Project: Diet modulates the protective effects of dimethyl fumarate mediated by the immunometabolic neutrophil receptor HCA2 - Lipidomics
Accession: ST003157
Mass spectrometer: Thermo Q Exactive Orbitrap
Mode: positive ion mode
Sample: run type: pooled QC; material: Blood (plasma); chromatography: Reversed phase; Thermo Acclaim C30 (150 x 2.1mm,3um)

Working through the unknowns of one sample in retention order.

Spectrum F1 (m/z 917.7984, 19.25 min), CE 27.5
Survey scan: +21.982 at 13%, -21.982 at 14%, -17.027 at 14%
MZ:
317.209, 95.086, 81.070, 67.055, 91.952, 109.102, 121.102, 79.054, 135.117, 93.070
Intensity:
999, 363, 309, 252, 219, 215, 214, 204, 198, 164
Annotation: Best ion formula, uncertain: C57H106NO7+. What was isolated is the M+1 isotope of that ion. (p = 0.76)

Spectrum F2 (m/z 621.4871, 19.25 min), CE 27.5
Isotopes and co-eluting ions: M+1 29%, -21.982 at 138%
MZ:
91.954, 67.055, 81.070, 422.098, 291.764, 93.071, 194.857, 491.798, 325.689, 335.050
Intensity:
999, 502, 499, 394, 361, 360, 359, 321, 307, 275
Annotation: Best ion formula, uncertain: C41H65O4+. Much of the strong signal is not assigned to this ion.

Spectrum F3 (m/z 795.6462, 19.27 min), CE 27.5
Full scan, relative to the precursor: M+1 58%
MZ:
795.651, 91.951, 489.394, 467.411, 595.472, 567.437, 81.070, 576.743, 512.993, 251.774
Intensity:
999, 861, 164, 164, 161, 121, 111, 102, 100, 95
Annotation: Composition C49H88NaO6+; not identified further. A better scan would help confirm this.

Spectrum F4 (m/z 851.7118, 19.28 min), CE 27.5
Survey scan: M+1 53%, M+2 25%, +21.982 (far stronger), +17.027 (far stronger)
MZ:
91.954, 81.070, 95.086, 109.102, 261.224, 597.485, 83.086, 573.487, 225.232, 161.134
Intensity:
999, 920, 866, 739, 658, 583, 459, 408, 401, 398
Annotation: Best ion formula, uncertain: C55H95O6+. (p = 0.55).
Peaks: 573.487: C37H65O4+; 261.224: C18H29O+; 161.134: C12H17+; 109.102: C8H13+; 95.086: C7H11+; 83.086: C6H11+; 81.070: C6H9+

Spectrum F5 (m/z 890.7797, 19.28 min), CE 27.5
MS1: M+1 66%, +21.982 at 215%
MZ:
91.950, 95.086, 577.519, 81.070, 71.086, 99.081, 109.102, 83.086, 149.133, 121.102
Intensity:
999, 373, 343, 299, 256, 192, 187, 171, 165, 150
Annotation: Composition C55H104NO7+; not identified further. Class: Glycerolipids. A better scan would help confirm this. (p = 0.94).
Peaks: 577.519: C37H69O4+; 149.133: C11H17+; 121.102: C9H13+; 109.102: C8H13+; 99.081: C6H11O+; 95.086: C7H11+; 83.086: C6H11+; 81.070: C6H9+; 71.086: C5H11+

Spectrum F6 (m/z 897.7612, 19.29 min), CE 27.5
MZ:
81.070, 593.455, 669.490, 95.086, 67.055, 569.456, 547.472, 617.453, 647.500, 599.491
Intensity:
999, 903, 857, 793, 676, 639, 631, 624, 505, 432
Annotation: Best ion formula, uncertain: C56H101N2O6+. This ion alone may not settle the call. (p = 0.74) The spectrum may be mixed.
Peaks: 647.500: C38H67N2O6+; 617.453: C36H61N2O6+; 593.455: C34H61N2O6+; 95.086: C7H11+; 81.070: C6H9+; 67.055: C5H7+

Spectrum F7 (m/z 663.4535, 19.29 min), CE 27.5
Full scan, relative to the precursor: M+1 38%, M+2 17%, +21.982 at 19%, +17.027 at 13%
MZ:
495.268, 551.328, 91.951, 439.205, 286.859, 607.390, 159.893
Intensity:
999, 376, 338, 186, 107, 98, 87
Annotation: Likely Tris(2,4-di-tert-butylphenyl)phosphate, CC(C)(C)c1ccc(OP(=O)(Oc2ccc(C(C)(C)C)cc2C(C)(C)C)Oc2ccc(C(C)(C)C)cc2C(C)(C)C)c(C(C)(C)C)c1 or a close isomer (C42H63O4P, [M+H]+). Class: Organic phosphoric acids and derivatives. (p = 0.73).
Peaks: 607.390: C38H56O4P+; 551.328: C34H48O4P+; 495.268: C30H40O4P+; 439.205: C26H32O4P+
Ranked candidates for C42H63O4P [M+H]+: Tris(2,4-di-tert-butylphenyl)phosphate, CC(C)(C)c1ccc(OP(=O)(Oc2ccc(C(C)(C)C)cc2C(C)(C)C)Oc2ccc(C(C)(C)C)cc2C(C)(C)C)c(C(C)(C)C)c1 0.48; tris(3,5-ditert-butylphenyl) phosphate, CC(C)(C)c1cc(OP(=O)(Oc2cc(C(C)(C)C)cc(C(C)(C)C)c2)Oc2cc(C(C)(C)C)cc(C(C)(C)C)c2)cc(C(C)(C)C)c1 0.04; not listed 0.48

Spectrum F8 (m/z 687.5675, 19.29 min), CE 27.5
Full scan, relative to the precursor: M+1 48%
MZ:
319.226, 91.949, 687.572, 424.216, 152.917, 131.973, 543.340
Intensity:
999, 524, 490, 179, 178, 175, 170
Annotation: Best ion formula, uncertain: C45H76NaO3+. A better scan would help confirm this.

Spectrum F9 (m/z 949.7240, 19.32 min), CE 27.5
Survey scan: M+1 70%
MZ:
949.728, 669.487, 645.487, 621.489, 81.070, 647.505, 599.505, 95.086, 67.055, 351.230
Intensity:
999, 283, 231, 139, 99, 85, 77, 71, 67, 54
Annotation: Best ion formula, uncertain: C61H98NaO6+.
Peaks: 949.728: C61H98NaO6+ precursor; 351.230: C22H32NaO2+; 95.086: C7H11+; 81.070: C6H9+; 67.055: C5H7+

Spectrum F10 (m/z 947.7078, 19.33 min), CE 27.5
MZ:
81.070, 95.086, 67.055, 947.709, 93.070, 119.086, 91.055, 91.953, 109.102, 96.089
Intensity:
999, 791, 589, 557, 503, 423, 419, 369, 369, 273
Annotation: Best ion formula, uncertain: C61H96NaO6+. (p = 0.54) The spectrum may be mixed.
Peaks: 947.709: C61H96NaO6+ precursor; 119.086: C9H11+; 109.102: C8H13+; 95.086: C7H11+; 93.070: C7H9+; 91.055: C7H7+; 81.070: C6H9+; 67.055: C5H7+

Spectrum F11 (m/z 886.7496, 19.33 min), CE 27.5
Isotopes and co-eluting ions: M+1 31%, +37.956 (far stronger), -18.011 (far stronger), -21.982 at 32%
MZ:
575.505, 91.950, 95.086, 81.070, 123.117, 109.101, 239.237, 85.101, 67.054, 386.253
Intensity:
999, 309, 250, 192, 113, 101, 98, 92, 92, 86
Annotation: Best ion formula, uncertain: C55H100NO7+.
Peaks: 575.505: C37H67O4+; 386.253: C20H36NO6+; 239.237: C16H31O+; 123.117: C9H15+; 109.101: C8H13+; 95.086: C7H11+; 85.101: C6H13+; 81.070: C6H9+; 67.054: C5H7+

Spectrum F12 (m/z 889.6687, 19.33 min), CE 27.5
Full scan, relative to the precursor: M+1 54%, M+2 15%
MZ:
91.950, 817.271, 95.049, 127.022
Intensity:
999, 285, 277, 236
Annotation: Composition C55H94KO6+; not identified further. This ion alone may not settle the call. Much of the strong signal is not assigned to this ion.

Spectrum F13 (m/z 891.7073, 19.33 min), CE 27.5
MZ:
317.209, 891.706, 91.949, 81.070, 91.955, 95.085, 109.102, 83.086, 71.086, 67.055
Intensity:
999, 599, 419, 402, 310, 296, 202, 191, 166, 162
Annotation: Best ion formula, uncertain: C55H96NaO7+. The spectrum may be mixed.
Peaks: 891.706: C55H96NaO7+ precursor; 317.209: C18H30NaO3+; 109.102: C8H13+; 95.085: C7H11+; 83.086: C6H11+; 81.070: C6H9+; 71.086: C5H11+; 67.055: C5H7+

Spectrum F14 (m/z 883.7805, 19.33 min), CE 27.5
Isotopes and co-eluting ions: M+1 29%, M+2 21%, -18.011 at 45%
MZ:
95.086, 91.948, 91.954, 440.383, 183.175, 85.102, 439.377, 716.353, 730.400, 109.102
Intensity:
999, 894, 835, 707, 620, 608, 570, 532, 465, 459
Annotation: Best ion formula, uncertain: C53H104NO8+. What was isolated is the M+1 isotope of that ion.

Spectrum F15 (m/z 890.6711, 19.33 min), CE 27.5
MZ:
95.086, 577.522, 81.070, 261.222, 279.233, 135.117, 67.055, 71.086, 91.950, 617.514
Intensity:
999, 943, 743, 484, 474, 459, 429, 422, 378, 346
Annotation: Small ions: 135.117 C10H15+, 95.086 C7H11+, 81.070 C6H9+, 71.086 C5H11+, 67.055 C5H7+. No formula scored well. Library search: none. The spectrum may be mixed.

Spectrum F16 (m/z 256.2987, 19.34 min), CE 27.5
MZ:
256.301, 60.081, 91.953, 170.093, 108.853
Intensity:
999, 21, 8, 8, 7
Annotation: Composition C17H38N+; not identified further.

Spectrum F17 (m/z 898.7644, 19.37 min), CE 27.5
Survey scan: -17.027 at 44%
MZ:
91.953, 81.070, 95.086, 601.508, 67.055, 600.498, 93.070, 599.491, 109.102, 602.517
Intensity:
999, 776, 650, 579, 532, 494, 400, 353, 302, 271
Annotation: Small ions: 109.102 C8H13+, 95.086 C7H11+, 93.070 C7H9+, 81.070 C6H9+, 67.055 C5H7+. No formula scored well. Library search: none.

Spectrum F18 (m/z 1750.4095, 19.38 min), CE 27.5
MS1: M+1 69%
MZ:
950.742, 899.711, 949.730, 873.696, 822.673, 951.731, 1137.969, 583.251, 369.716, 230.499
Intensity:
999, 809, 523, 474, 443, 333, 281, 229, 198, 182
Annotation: Best ion formula, uncertain: C114H189O12+. This ion alone may not settle the call. Much of the strong signal is not assigned to this ion.

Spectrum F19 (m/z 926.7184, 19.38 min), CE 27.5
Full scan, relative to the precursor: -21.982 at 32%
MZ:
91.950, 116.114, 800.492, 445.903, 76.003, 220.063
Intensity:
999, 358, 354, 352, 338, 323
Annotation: Composition C51H102NNaO9P+; not identified further. This ion alone may not settle the call. Much of the strong signal is not assigned to this ion.

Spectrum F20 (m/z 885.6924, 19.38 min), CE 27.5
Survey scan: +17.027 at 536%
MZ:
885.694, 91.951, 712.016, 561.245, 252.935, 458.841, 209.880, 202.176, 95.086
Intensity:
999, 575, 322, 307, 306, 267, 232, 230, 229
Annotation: Best ion formula, uncertain: C56H94NaO6+. This ion alone may not settle the call. Much of the strong signal is not assigned to this ion.

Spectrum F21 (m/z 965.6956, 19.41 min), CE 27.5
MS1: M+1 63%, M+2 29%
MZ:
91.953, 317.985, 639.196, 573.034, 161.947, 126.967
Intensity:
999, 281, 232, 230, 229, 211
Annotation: Composition C61H98KO6+; not identified further. This ion alone may not settle the call. Much of the strong signal is not assigned to this ion.

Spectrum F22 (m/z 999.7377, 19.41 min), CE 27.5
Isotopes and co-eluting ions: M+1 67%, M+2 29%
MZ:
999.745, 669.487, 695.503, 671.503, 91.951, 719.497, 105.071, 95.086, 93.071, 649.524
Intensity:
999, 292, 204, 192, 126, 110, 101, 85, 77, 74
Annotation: Ion C65H100NaO6+, likely [M+Na]+ of C65H100O6; structure open. Class: Glycerolipids. A better scan would help confirm this. (p = 0.88).
Peaks: 999.745: C65H100NaO6+ precursor; 105.071: C8H9+; 95.086: C7H11+; 93.071: C7H9+

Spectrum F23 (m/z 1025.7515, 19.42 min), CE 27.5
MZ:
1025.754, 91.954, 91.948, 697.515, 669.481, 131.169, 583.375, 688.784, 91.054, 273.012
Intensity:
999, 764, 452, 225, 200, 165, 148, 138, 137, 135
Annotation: Best ion formula, uncertain: C67H102NaO6+. This ion alone may not settle the call.

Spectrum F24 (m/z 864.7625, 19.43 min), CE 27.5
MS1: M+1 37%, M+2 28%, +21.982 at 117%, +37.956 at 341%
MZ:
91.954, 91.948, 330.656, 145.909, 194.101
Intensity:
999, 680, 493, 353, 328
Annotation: Best ion formula, uncertain: C53H102NO7+. This ion alone may not settle the call. Much of the strong signal is not assigned to this ion.

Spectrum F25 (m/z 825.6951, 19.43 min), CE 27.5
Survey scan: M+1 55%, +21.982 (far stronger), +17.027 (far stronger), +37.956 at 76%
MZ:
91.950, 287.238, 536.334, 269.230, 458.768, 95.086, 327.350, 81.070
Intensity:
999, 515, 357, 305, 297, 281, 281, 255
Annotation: Best ion formula, uncertain: C53H93O6+. A better scan would help confirm this. Much of the strong signal is not assigned to this ion.

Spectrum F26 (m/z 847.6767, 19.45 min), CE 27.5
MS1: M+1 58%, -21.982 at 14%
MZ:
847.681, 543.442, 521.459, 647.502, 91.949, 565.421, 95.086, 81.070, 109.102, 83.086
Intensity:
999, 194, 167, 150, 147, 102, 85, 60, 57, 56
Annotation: Ion C53H92NaO6+, likely [M+Na]+ of C53H92O6; structure open. Class: Glycerolipids. A better scan would help confirm this. (p = 0.90).
Peaks: 847.681: C53H92NaO6+ precursor; 647.502: C41H68NaO4+; 565.421: C35H58NaO4+; 109.102: C8H13+; 95.086: C7H11+; 83.086: C6H11+; 81.070: C6H9+

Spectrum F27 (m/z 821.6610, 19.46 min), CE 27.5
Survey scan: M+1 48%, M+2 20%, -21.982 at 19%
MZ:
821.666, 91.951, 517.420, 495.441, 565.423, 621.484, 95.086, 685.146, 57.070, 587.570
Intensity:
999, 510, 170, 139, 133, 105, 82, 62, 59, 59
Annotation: Best ion formula, uncertain: C51H90NaO6+. A better scan would help confirm this.

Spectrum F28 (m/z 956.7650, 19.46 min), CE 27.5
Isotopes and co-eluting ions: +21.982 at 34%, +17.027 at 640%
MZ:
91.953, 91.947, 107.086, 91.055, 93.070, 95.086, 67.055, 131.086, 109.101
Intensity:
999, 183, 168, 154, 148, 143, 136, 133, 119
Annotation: Best ion formula, uncertain: C62H102NO6+. A better scan would help confirm this. Much of the strong signal is not assigned to this ion.

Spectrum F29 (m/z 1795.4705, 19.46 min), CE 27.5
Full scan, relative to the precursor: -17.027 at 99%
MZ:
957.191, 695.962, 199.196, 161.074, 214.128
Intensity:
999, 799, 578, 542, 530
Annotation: Composition C116H196NO12+; not identified further. This ion alone may not settle the call. Much of the strong signal is not assigned to this ion.

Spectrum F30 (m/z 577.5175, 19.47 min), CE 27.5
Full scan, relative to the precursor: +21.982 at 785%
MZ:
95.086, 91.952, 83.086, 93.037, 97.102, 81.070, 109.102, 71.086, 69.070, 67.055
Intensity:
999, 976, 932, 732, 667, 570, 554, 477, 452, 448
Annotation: Best ion formula, uncertain: C37H69O4+.
Peaks: 109.102: C8H13+; 97.102: C7H13+; 95.086: C7H11+; 83.086: C6H11+; 81.070: C6H9+; 71.086: C5H11+; 69.070: C5H9+; 67.055: C5H7+

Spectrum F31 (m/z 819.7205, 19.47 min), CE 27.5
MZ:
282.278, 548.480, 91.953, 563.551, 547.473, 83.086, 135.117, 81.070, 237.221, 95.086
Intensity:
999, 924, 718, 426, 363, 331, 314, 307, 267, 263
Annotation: Best ion formula, uncertain: C50H95N2O6+. This ion alone may not settle the call. (p = 0.60).
Peaks: 563.551: C36H71N2O2+; 282.278: C18H36NO+; 237.221: C16H29O+; 135.117: C10H15+; 95.086: C7H11+; 83.086: C6H11+; 81.070: C6H9+

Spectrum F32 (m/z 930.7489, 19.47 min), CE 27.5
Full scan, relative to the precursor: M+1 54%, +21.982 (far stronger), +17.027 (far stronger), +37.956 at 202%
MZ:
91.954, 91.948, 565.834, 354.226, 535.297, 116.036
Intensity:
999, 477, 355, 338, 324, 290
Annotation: Best ion formula, uncertain: C60H100NO6+. A better scan would help confirm this. Much of the strong signal is not assigned to this ion.

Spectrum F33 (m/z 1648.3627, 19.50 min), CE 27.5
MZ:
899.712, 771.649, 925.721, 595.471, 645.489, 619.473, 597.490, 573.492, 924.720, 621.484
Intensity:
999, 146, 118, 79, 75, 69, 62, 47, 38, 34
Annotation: Best ion formula, uncertain: C104H184NaO12+. This ion alone may not settle the call. Much of the strong signal is not assigned to this ion.

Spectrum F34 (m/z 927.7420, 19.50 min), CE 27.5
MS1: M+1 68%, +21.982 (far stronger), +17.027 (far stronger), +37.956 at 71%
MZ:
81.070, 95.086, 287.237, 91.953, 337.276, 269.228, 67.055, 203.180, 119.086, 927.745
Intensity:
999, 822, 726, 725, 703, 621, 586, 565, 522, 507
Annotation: Best ion formula, uncertain: C61H99O6+.
Peaks: 927.745: C61H99O6+ precursor; 337.276: C21H37O3+; 287.237: C20H31O+; 269.228: C20H29+; 203.180: C15H23+; 119.086: C9H11+; 95.086: C7H11+; 81.070: C6H9+; 67.055: C5H7+
